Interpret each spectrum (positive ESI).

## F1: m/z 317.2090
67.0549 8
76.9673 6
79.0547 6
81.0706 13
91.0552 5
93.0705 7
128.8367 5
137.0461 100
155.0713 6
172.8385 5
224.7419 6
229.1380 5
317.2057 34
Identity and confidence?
Composition C20H29O3+; not identified further. This scan alone may not settle the call. Some main peaks are unassigned, so the spectrum may be mixed. Elutes at 321 s.

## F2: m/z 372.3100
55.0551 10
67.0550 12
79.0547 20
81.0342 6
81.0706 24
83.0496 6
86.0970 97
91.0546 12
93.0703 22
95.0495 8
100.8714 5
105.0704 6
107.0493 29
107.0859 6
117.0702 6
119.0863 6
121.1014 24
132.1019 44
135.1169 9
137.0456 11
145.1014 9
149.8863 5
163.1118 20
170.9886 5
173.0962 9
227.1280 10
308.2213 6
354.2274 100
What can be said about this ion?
Tentative composition C21H42NO4+. This scan alone may not settle the call. Estimated probability 0.84. Elutes at 322 s.

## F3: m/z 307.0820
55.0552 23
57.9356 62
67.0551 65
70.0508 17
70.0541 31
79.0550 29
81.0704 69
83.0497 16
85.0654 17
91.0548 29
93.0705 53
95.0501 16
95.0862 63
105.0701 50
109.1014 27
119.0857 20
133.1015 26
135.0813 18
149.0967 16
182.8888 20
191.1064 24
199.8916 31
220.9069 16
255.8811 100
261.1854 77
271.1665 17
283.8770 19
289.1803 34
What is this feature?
Tentative composition C15H15O7+. The call may need more than this one scan. Elutes at 318 s.

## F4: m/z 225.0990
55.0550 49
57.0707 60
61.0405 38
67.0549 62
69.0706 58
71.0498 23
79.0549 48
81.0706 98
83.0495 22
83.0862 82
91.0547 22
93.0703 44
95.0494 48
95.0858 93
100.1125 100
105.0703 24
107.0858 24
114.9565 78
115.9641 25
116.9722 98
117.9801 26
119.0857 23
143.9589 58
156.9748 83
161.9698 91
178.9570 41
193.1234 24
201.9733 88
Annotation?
Small ions: 100.1125 C6H14N+, 95.0858 C7H11+, 83.0862 C6H11+, 81.0706 C6H9+, 69.0706 C5H9+, 67.0549 C5H7+, 57.0707 C4H9+, 55.0550 C4H7+. Elutes at 326 s.

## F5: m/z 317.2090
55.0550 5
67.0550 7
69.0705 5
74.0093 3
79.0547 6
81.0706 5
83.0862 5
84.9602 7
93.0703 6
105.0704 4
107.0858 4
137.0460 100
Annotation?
Composition C20H29O3+; not identified further. This scan alone may not settle the call. Some main peaks are unassigned, so the spectrum may be mixed. Elutes at 318 s.

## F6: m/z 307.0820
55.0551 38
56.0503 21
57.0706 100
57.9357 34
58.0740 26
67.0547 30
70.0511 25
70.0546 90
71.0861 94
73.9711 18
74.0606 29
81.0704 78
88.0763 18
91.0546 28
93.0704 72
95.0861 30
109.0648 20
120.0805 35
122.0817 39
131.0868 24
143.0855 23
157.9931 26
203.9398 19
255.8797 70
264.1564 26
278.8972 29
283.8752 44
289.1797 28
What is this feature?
Tentative composition C16H11N4O3+. The call may need more than this one scan. Elutes at 326 s.

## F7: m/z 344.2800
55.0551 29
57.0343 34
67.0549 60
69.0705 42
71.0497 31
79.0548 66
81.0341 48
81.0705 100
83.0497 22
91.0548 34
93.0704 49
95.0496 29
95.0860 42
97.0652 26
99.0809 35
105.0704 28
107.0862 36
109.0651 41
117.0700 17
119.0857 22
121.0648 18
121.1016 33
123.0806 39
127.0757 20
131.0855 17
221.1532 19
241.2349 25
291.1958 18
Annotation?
C19H38NO4+; most likely C19H34O4 as [M+NH4]+. No structure assigned. Estimated probability 0.83. Elutes at 324 s.

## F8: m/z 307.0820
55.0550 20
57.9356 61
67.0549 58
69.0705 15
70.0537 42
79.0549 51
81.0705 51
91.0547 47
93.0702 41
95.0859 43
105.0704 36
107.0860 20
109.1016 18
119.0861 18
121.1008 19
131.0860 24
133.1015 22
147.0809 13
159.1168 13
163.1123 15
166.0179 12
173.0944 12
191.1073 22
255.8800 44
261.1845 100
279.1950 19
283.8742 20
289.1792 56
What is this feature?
Small ions: 131.0860 C10H11+, 105.0704 C8H9+, 95.0859 C7H11+, 93.0702 C7H9+, 91.0547 C7H7+, 81.0705 C6H9+, 79.0549 C6H7+, 67.0549 C5H7+. Elutes at 317 s.

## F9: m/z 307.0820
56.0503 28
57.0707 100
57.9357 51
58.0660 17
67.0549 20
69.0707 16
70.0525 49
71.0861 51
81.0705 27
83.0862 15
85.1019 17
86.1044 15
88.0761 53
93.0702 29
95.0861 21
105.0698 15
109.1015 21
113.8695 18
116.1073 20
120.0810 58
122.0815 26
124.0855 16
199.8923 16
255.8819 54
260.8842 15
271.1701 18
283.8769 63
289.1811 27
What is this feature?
Small ions: 122.0815 C4H12NO3+, 120.0810 C8H10N+, 93.0702 C7H9+, 88.0761 C4H10NO+, 81.0705 C6H9+, 71.0861 C5H11+, 57.0707 C4H9+, 56.0503 C3H6N+. Elutes at 327 s.

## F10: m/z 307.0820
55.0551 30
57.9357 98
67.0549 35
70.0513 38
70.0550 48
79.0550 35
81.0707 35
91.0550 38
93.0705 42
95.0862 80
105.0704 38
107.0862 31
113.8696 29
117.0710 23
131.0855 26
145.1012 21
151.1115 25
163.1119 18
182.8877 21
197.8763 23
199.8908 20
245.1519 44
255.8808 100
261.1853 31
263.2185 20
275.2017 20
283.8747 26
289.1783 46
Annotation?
Tentative composition C16H11N4O3+. The call may need more than this one scan. Elutes at 319 s.

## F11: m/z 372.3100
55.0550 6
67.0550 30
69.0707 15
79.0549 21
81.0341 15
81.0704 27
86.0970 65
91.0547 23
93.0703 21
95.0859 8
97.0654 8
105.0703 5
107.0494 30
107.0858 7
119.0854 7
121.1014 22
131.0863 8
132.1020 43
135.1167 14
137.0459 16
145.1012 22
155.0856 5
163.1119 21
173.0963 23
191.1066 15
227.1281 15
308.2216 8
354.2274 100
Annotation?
Tentative composition C21H42NO4+. This scan alone may not settle the call. Estimated probability 0.85. Elutes at 328 s.

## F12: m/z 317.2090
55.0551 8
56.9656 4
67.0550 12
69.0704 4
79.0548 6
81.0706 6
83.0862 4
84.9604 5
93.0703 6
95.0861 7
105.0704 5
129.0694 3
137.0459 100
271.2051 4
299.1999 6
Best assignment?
Composition C20H29O3+; not identified further. This scan alone may not settle the call. Some main peaks are unassigned, so the spectrum may be mixed. Elutes at 319 s.

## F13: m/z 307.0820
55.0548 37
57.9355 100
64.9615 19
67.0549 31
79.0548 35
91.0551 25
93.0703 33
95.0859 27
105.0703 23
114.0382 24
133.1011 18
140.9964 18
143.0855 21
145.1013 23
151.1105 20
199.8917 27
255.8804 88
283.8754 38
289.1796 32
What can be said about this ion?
Small ions: 105.0703 C8H9+, 95.0859 C7H11+, 93.0703 C7H9+, 91.0551 C7H7+, 79.0548 C6H7+, 67.0549 C5H7+, 55.0548 C4H7+. Elutes at 323 s.

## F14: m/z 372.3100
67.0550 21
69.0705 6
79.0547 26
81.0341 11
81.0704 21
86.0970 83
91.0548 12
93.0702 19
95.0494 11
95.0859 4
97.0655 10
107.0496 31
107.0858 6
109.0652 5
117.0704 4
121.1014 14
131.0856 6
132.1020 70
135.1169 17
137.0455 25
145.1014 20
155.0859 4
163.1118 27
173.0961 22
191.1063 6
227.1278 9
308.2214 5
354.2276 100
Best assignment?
Tentative composition C21H42NO4+. This scan alone may not settle the call. Estimated probability 0.84. Elutes at 323 s.

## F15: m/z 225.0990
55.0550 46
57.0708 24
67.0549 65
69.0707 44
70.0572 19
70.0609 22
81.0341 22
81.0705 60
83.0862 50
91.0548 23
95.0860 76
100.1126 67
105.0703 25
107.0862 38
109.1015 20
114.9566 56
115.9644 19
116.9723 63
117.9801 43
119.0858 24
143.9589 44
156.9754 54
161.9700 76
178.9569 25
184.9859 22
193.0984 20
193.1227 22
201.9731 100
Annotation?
Small ions: 107.0862 C8H11+, 100.1126 C6H14N+, 95.0860 C7H11+, 83.0862 C6H11+, 81.0705 C6H9+, 69.0707 C5H9+, 67.0549 C5H7+, 55.0550 C4H7+. Elutes at 327 s.

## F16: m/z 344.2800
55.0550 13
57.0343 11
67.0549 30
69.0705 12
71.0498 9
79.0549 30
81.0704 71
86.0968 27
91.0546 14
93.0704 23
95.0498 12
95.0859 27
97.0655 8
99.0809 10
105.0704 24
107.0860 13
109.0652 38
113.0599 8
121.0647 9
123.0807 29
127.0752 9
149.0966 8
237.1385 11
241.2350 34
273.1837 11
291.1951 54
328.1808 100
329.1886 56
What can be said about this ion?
Tentative composition C19H38NO4+. Estimated probability 0.87. Elutes at 327 s.

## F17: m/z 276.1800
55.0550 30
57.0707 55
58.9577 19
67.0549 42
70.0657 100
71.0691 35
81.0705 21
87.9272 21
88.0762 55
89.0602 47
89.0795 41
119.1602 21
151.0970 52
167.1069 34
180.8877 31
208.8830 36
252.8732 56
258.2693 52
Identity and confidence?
C13H26NO5+; most likely C13H25NO5 as [M+H]+. No structure assigned. This scan alone may not settle the call. Estimated probability 0.78. Elutes at 316 s.

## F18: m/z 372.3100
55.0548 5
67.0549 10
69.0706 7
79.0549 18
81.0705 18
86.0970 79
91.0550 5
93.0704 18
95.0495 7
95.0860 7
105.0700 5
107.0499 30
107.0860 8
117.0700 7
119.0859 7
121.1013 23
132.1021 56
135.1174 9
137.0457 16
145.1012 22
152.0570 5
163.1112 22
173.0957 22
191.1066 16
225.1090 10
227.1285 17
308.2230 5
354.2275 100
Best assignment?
Tentative composition C21H42NO4+. This scan alone may not settle the call. Estimated probability 0.84. Elutes at 321 s.

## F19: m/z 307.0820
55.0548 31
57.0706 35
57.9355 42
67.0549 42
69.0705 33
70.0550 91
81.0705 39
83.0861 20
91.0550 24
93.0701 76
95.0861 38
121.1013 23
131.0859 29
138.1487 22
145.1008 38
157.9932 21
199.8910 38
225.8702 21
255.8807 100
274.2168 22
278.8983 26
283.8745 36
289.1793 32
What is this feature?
Tentative composition C16H11N4O3+. The call may need more than this one scan. Elutes at 324 s.

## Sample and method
Organism: Papio
Mass spectrometer: Q Exactive
Preparation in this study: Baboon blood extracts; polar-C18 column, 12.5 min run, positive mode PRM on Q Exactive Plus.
Material: blood
Method: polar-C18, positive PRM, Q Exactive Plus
Data set: Massive UTEP BB Pos PRM 04192019
